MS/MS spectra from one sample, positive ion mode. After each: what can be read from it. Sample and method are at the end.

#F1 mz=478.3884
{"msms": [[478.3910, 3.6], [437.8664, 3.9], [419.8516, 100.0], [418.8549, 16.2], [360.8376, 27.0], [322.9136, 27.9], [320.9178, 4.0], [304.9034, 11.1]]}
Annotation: Tentative composition C29H52NO4+. A better scan would help confirm this. Some main peaks are unassigned, so the spectrum may be mixed. Retention time: 5250 s.

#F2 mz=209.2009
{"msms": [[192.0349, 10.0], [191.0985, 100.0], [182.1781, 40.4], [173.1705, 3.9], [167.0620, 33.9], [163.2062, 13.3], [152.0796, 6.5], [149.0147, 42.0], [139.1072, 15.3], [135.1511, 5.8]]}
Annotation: The ion is C13H25N2+. A better scan would help confirm this. Some main peaks are unassigned, so the spectrum may be mixed. Retention time: 5366 s.

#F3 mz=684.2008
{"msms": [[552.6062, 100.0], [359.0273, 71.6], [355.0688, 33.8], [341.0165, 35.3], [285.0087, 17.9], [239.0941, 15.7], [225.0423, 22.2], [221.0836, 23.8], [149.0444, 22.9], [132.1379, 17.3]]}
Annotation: Reads as siloxane background ion. Retention time: 5181 s.

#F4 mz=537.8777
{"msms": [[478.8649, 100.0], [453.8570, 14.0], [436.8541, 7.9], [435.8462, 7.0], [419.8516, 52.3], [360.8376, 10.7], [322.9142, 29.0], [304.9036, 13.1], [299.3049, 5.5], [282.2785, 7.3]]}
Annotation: Reads as inorganic or metal-containing ion. Retention time: 5104 s.

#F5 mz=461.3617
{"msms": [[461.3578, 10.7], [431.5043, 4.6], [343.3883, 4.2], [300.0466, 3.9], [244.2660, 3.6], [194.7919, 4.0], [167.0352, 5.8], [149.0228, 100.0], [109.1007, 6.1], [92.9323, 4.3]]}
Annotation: Tentative composition C29H49O4+. A better scan would help confirm this. Retention time: 5211 s.
Fragment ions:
- 109.1007 C8H13+
- 149.0228 C8H5O3+
- 461.3578 C29H49O4+ precursor
Candidates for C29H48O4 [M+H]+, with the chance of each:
- 1-O-decyl 2-O-undecyl benzene-1,2-dicarboxylate, CCCCCCCCCCCOC(=O)c1ccccc1C(=O)OCCCCCCCCCC, p=0.14
- 1-O-decyl 2-O-(9-methyldecyl) benzene-1,2-dicarboxylate, CCCCCCCCCCOC(=O)c1ccccc1C(=O)OCCCCCCCCC(C)C, p=0.06
- 2-O-(8-methylnonyl) 1-O-undecyl benzene-1,2-dicarboxylate, CCCCCCCCCCCOC(=O)c1ccccc1C(=O)OCCCCCCCC(C)C, p=0.04
- none of these, p=0.76

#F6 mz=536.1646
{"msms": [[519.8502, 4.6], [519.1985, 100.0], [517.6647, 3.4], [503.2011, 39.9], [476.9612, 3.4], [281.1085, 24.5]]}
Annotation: Reads as siloxane background ion. A better scan would help confirm this. Retention time: 5253 s.

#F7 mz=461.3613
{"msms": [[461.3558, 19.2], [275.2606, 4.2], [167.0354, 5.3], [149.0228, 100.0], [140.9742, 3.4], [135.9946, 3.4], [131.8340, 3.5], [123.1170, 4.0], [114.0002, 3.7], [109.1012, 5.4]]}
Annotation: [M+H]+ of C29H48O4; a weak lead is 1-O-decyl 2-O-(9-methyldecyl) benzene-1,2-dicarboxylate, CCCCCCCCCCOC(=O)c1ccccc1C(=O)OCCCCCCCCC(C)C or something close to it. Retention time: 5343 s.
Fragment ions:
- 109.1012 C8H13+
- 123.1170 C9H15+
- 149.0228 C8H5O3+
Candidates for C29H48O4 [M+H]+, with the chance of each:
- 1-O-decyl 2-O-undecyl benzene-1,2-dicarboxylate, CCCCCCCCCCCOC(=O)c1ccccc1C(=O)OCCCCCCCCCC, p=0.25
- CCCCCCCCCCCCCCOC(=O)c1ccccc1C(=O)OC(C(C)C)C(C)C, p=0.04
- 2-O-heptan-2-yl 1-O-tetradecyl benzene-1,2-dicarboxylate, CCCCCCCCCCCCCCOC(=O)c1ccccc1C(=O)OC(C)CCCCC, p=0.03
- 1-O-decyl 2-O-(9-methyldecyl) benzene-1,2-dicarboxylate, CCCCCCCCCCOC(=O)c1ccccc1C(=O)OCCCCCCCCC(C)C, p=0.03
- none of these, p=0.65

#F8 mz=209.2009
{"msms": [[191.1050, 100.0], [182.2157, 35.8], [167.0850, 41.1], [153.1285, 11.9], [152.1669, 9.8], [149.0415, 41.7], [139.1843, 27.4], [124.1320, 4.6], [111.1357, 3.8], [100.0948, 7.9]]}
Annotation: The ion is C13H25N2+. A better scan would help confirm this. Some main peaks are unassigned, so the spectrum may be mixed. Retention time: 5172 s.

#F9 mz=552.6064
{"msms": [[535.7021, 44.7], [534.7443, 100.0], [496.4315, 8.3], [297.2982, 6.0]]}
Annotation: Tentative composition C37H78NO+. Retention time: 5236 s.

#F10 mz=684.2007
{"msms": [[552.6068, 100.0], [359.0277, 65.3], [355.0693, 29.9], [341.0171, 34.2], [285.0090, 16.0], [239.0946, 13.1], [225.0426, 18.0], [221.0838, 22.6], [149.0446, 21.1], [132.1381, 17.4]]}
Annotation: Reads as siloxane background ion. Retention time: 5115 s.

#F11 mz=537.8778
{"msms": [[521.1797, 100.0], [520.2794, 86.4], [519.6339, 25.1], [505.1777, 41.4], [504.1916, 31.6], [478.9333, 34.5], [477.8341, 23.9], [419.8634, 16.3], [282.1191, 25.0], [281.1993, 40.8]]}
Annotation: Reads as inorganic or metal-containing ion. A better scan would help confirm this. Retention time: 5237 s.

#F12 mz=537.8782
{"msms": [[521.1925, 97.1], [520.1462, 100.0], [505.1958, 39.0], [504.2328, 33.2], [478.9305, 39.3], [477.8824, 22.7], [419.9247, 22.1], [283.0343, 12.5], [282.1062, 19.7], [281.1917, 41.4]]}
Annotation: Reads as inorganic or metal-containing ion. A better scan would help confirm this. Retention time: 5169 s.

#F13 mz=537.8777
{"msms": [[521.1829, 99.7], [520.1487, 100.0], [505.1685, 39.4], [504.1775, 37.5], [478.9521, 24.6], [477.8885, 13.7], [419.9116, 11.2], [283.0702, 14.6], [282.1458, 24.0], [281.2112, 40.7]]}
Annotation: Reads as inorganic or metal-containing ion. A better scan would help confirm this. Retention time: 5040 s.

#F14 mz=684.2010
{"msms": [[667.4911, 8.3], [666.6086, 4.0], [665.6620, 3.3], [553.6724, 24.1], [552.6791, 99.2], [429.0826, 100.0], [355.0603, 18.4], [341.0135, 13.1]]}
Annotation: Reads as siloxane background ion. A better scan would help confirm this. Retention time: 5378 s.

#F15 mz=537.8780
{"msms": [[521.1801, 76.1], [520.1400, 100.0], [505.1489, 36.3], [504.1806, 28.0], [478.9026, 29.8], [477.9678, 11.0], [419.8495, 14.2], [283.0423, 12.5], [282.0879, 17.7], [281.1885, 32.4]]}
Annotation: Reads as inorganic or metal-containing ion. A better scan would help confirm this. Retention time: 5302 s.

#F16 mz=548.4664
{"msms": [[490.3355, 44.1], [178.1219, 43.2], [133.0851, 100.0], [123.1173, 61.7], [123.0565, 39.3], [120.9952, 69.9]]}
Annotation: Tentative composition C34H62NO4+. A better scan would help confirm this. Retention time: 5092 s.
Fragment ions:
- 123.1173 C9H15+
- 178.1219 C11H16NO+

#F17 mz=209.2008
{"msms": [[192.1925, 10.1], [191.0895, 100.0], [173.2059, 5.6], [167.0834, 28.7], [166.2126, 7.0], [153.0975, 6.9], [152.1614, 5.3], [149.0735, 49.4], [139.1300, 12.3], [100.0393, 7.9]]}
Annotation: The ion is C13H25N2+. A better scan would help confirm this. Some main peaks are unassigned, so the spectrum may be mixed. Retention time: 5300 s.

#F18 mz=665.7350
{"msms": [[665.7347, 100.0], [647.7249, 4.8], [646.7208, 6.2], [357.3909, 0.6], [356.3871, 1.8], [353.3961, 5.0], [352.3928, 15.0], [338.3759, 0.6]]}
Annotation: Reads as inorganic or metal-containing ion. A better scan would help confirm this. Retention time: 5100 s.

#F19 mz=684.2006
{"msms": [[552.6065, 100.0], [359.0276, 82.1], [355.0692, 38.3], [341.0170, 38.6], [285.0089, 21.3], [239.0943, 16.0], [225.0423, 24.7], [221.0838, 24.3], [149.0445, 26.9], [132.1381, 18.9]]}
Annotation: Reads as siloxane background ion. Retention time: 5246 s.

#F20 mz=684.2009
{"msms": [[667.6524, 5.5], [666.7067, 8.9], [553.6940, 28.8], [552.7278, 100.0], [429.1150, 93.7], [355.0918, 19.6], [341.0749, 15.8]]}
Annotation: Reads as siloxane background ion. A better scan would help confirm this. Retention time: 5313 s.

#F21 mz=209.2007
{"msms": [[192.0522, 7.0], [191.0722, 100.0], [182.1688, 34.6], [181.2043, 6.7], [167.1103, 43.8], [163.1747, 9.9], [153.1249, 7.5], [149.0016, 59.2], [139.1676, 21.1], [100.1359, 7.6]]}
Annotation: The ion is C13H25N2+. A better scan would help confirm this. Some main peaks are unassigned, so the spectrum may be mixed. Retention time: 5089 s.

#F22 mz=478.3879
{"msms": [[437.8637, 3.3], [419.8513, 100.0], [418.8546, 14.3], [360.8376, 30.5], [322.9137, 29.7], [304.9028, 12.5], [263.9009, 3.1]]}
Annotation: The ion is C29H52NO4+. A better scan would help confirm this. Some main peaks are unassigned, so the spectrum may be mixed. Retention time: 5382 s.

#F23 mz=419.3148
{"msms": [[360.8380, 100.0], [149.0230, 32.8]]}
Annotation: Likely formula C26H42O4 ([M+H]+, ion C26H43O4+). Some main peaks are unassigned, so the spectrum may be mixed. Retention time: 5068 s.

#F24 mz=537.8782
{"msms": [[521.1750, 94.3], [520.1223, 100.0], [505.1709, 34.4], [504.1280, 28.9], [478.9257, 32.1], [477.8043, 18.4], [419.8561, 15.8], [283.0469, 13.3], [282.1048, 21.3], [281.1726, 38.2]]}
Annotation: Reads as inorganic or metal-containing ion. A better scan would help confirm this. Retention time: 5367 s.

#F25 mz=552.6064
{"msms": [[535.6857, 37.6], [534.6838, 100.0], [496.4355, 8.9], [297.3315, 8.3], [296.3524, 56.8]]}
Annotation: Tentative composition C37H78NO+. Retention time: 5103 s.

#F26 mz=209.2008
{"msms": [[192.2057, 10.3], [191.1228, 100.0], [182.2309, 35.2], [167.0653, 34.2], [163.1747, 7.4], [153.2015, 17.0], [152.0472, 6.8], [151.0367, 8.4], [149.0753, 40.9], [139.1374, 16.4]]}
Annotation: The ion is C13H25N2+. A better scan would help confirm this. Some main peaks are unassigned, so the spectrum may be mixed. Retention time: 5234 s.

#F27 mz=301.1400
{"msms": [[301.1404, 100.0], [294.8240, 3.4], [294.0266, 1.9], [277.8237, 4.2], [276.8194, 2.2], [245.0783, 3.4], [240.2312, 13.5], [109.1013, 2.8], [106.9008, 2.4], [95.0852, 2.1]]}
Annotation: Losses from the precursor: C4H8 to 245.0783. Small ions: 109.1013 C8H13+, 95.0852 C7H11+. No confident formula. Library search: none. Retention time: 5090 s.

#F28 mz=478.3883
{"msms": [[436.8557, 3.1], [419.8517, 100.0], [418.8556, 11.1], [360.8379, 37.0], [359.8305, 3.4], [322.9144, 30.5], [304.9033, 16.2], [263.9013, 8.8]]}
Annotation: Tentative composition C29H52NO4+. A better scan would help confirm this. Some main peaks are unassigned, so the spectrum may be mixed. Retention time: 5054 s.

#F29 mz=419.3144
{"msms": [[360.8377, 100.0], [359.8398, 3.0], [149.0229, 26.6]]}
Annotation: Likely formula C26H42O4 ([M+H]+, ion C26H43O4+). Some main peaks are unassigned, so the spectrum may be mixed. Retention time: 5261 s.

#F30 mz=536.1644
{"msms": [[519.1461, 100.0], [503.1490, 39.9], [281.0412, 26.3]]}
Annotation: Reads as siloxane background ion. A better scan would help confirm this. Retention time: 5057 s.

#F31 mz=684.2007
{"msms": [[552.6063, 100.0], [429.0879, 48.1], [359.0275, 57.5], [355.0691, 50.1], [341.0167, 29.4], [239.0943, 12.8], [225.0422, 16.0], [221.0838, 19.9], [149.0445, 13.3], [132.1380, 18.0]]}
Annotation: Reads as siloxane background ion. Retention time: 5049 s.

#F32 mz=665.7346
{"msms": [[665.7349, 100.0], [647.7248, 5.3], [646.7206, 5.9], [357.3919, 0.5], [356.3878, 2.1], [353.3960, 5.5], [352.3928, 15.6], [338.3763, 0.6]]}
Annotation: Reads as inorganic or metal-containing ion. A better scan would help confirm this. Retention time: 5166 s.

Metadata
Sample origin: Homo sapiens
Instrument: LTQ Orbitrap Velos
Study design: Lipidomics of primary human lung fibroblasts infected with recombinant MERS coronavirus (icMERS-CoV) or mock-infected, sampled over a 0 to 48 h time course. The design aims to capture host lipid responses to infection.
Run details: time: 48 h; material: primary lung fibroblasts; method: lipidomics LC-MS/MS, HSST3 column, positive mode; treatment: mock infection (control)
Title: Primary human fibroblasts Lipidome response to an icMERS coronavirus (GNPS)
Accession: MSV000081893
